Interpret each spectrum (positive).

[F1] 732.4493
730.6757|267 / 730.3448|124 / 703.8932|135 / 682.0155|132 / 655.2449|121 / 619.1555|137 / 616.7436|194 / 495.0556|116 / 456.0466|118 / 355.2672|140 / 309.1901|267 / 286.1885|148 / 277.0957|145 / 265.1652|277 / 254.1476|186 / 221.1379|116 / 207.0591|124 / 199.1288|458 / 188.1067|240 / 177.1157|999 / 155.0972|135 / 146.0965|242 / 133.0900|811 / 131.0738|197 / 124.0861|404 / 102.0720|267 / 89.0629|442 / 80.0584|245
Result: Ion formula probably C37H66NO13+. This scan alone may not settle the call. Observed at 252 s.

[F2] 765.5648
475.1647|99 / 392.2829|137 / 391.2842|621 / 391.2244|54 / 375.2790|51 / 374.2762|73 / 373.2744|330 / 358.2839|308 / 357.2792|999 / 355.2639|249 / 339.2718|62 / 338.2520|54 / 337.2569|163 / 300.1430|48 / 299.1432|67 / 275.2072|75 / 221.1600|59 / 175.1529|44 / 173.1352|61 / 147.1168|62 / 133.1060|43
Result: Ion C48H77O7+, likely [M+H]+ of C48H76O7; structure open. (p = 0.72). Observed at 295 s.
Fragment ions: 391.2842 C24H39O4+; 391.2244 C26H31O3+; 373.2744 C24H37O3+; 357.2792 C24H37O2+; 355.2639 C24H35O2+; 339.2718 C24H35O+; 337.2569 C17H37O6+; 299.1432 C22H19O+; 147.1168 C11H15+
Candidates, with the chance of each: 0.26 CC(CCC(=O)OC1CCC2(C)C(C1)CC(O)C1C2CCC2(C)C(C(C)CCC(=O)O)CCC12)C1CCC2C3C(=O)CC4CC(O)CCC4(C)C3CCC12C as [M+H]+; 0.09 CC(CCC(=O)O)C1CCC2C3C(O)CC4CC(OC(=O)CCC(C)C5CCC6C7C(O)CC8CC(O)CCC8(C)C7CC(O)C56C)CCC4(C)C3CCC12C as [M+H-H2O]+; 0.04 CC(CCC(=O)OC1CCC2(C)C(CCC3C2CC(O)C2(C)C(C(C)CCC(=O)O)CCC32)C1)C1CCC2C3CCC4CC(O)CCC4(C)C3CC(=O)C12C as [M+H]+; 0.03 CC(CCC(=O)O)C1CCC2C3C(O)CC4CC(OC(=O)CCC(C)C5CCC6C7CCC8CC(O)CCC8(C)C7CC(=O)C56C)CCC4(C)C3CCC12C as [M+H]+ (in silico); 0.58 other

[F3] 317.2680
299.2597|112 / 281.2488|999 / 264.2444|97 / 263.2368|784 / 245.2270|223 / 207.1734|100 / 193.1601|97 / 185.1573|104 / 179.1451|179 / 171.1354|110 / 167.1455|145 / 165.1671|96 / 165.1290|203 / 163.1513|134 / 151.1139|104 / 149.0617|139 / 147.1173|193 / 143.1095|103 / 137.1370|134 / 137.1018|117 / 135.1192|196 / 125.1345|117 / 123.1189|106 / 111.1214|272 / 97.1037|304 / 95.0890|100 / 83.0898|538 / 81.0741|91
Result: Composition C18H37O4+; not identified further. This scan alone may not settle the call. Much of the strong signal is not assigned to this ion. Observed at 283 s.

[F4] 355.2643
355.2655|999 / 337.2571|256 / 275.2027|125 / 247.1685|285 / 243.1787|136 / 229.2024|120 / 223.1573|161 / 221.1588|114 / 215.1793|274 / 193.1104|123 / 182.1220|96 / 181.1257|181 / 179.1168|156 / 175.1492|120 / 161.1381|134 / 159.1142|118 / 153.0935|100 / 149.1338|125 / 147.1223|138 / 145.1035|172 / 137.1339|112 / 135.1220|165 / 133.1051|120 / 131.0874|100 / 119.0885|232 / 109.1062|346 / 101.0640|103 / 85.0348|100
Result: Ion formula probably C24H35O2+. Much of the strong signal is not assigned to this ion. Observed at 317 s.

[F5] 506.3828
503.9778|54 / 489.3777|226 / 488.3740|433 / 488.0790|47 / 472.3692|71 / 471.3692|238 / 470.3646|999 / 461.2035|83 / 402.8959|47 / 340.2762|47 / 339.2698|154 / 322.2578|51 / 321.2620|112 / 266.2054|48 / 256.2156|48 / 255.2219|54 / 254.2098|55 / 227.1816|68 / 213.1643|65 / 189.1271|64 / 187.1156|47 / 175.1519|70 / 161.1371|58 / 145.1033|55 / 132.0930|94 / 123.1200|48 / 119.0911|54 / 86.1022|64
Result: Ion C30H52NO5+, likely [M+H]+ of C30H51NO5; structure open. Likely class: Steroids and steroid derivatives. (p = 0.77). Observed at 323 s.
Fragment ions: 488.3740 C30H50NO4+; 470.3646 C30H48NO3+; 322.2578 C16H36NO5+; 321.2620 C17H37O5+; 254.2098 C15H28NO2+; 227.1816 C17H23+; 213.1643 C16H21+; 189.1271 C13H17O+
Candidates for C30H51NO5 [M+H]+, with the chance of each: 0.07 leucinodeoxycholic acid, CC(C)CC(NC(=O)CCC(C)C1CCC2C3CCC4CC(O)CCC4(C)C3CC(O)C12C)C(=O)O; 0.04 CC(C)C(NCC(=O)CCC(C)C1CCC2C3CC(O)C4CC(O)CCC4(C)C3CCC12C)C(=O)O; 0.03 COC(=O)C(NC(=O)CCC(C)C1CCC2C3C(O)CC4CC(O)CCC4(C)C3CCC12C)C(C)C; 0.86 other

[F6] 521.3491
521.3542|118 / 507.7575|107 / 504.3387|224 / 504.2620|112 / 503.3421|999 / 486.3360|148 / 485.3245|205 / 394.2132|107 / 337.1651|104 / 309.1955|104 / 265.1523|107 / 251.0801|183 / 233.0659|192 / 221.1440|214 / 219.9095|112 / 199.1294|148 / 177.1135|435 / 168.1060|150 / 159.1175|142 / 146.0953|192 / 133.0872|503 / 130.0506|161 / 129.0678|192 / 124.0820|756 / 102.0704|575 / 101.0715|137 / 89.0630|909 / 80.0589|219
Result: Precursor loses H2O to 503.3421, 2 H2O to 485.3245. Small ions: 101.0715 C4H9N2O+. Observed at 261 s.

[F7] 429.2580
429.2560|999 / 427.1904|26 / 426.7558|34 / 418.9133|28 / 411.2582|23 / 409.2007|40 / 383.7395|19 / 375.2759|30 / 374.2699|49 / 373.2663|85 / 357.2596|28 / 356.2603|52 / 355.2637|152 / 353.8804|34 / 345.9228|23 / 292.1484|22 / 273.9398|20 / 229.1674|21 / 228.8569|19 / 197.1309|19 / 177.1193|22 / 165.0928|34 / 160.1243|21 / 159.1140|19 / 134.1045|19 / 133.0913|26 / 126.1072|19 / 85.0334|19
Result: Ion formula probably C24H38NaO5+. This scan alone may not settle the call. Observed at 270 s.

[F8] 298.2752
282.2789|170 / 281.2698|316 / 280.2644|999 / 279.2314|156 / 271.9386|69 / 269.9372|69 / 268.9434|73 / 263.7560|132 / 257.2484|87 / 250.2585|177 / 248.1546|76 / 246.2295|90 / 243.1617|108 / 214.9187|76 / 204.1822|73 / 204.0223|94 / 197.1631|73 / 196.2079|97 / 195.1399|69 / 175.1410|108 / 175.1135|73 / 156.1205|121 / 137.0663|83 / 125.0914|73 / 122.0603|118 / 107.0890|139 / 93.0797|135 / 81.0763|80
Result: Composition C18H36NO2+; not identified further. Observed at 307 s.

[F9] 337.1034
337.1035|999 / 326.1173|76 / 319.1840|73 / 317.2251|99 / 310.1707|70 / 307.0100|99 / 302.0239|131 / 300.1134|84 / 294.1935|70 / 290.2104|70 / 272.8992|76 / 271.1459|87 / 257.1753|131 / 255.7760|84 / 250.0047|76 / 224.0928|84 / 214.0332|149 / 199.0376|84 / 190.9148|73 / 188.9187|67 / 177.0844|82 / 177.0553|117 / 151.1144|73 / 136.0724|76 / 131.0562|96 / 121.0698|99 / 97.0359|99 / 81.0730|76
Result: Composition C18H18NaO5+; not identified further. This ion alone may not settle the call. Observed at 269 s.

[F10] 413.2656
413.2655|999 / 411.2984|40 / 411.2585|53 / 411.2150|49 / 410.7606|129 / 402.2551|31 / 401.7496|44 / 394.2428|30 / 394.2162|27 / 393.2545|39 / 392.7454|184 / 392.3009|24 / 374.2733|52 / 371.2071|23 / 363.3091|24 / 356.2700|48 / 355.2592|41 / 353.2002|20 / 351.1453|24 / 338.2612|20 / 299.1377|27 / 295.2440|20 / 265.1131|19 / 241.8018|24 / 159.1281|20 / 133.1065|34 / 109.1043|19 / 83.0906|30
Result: Ion formula probably C24H38NaO4+. This scan alone may not settle the call. Observed at 293 s.

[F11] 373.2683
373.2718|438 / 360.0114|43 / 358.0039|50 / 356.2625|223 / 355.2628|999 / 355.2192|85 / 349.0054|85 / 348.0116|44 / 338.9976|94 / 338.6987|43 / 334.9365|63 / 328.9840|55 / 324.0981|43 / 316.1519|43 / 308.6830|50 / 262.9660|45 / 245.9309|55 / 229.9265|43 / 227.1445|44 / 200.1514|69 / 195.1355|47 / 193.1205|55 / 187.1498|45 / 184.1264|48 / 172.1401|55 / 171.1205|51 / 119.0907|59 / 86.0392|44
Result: Ion formula probably C19H37N2O5+. This scan alone may not settle the call. (p = 0.72). Observed at 285 s.
Fragment ions: 373.2718 C19H37N2O5+ precursor; 355.2628 C19H35N2O4+; 227.1445 C16H19O+; 195.1355 C7H19N2O4+; 187.1498 C14H19+
Candidates for C19H36N2O5 [M+H]+, with the chance of each: 0.25 Lipoxamycin, CC(C)CCCC(=O)CCCCCCC(=O)CCN(O)C(=O)C(N)CO; 0.06 2-amino-N-(3,10-dioxohexadecyl)-N,3-dihydroxypropanamide, CCCCCCC(=O)CCCCCCC(=O)CCN(O)C(=O)C(N)CO; 0.69 other

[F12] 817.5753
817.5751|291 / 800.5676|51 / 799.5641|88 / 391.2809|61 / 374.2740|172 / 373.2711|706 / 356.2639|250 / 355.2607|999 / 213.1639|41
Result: Ion formula probably C48H81O10+. This scan alone may not settle the call. (p = 0.87). Observed at 272 s.
Fragment ions: 817.5751 C48H81O10+ precursor; 799.5641 C48H79O9+; 391.2809 C24H39O4+; 373.2711 C24H37O3+; 355.2607 C24H35O2+; 213.1639 C16H21+

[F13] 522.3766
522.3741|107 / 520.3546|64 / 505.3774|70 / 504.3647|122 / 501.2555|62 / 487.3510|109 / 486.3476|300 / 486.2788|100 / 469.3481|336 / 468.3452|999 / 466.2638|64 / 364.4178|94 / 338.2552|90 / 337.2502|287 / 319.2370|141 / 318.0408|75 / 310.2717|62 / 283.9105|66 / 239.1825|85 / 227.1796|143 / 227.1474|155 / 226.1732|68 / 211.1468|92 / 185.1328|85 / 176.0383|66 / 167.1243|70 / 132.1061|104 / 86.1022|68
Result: Ion formula probably C30H52NO6+. Likely class: Steroids and steroid derivatives. (p = 0.90). Observed at 289 s.
Fragment ions: 522.3741 C30H52NO6+ precursor; 504.3647 C30H50NO5+; 468.3452 C30H46NO3+; 310.2717 C19H36NO2+; 227.1796 C17H23+; 211.1468 C16H19+; 185.1328 C14H17+
Candidates for C30H51NO6 [M+H]+, with the chance of each: 0.17 CC(CCC(=O)NCCCCCC(=O)O)C1CCC2C3C(O)CC4CC(O)CCC4(C)C3CC(O)C12C; 0.11 CCOC(=O)CCCNC(=O)CCC(C)C1CCC2C3C(O)CC4CC(O)CCC4(C)C3CC(O)C12C; 0.05 COC(=O)C(NC(=O)CCC(C)C1CCC2C3C(O)CC4CC(O)CCC4(C)C3CC(O)C12C)C(C)C; 0.04 Ile-CA, CCC(C)C(NC(=O)CCC(C)C1CCC2C3C(O)CC4CC(O)CCC4(C)C3CC(O)C12C)C(=O)O; 0.63 other

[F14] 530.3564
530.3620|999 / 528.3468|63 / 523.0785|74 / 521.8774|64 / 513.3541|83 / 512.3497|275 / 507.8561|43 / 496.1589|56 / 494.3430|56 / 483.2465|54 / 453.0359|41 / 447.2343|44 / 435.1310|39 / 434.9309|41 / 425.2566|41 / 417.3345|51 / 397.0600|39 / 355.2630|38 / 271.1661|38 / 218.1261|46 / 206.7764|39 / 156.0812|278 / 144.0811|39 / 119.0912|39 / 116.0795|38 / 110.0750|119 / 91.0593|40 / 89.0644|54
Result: Ion formula probably C30H48N3O5+. Observed at 243 s.

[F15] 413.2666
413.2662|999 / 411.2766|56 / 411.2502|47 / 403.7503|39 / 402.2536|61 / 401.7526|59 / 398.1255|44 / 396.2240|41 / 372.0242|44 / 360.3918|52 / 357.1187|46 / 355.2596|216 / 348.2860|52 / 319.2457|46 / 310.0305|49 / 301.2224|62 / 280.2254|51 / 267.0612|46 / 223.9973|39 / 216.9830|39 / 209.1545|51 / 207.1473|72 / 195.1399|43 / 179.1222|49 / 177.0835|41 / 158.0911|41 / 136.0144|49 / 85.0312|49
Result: Ion formula probably C24H38NaO4+. This scan alone may not settle the call. Observed at 318 s.

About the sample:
Organism or sample type: Homo sapiens
Mass spectrometer: impact
Preparation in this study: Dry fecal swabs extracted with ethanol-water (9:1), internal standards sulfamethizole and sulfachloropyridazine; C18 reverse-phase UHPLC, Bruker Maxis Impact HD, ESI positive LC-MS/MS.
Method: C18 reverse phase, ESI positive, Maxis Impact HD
Material: feces
Extract: ethanol-water (9:1)
Time: day 6
Clinical group: healthy
Study: Malawi Legume Study
Keywords: Stool, metabolomics
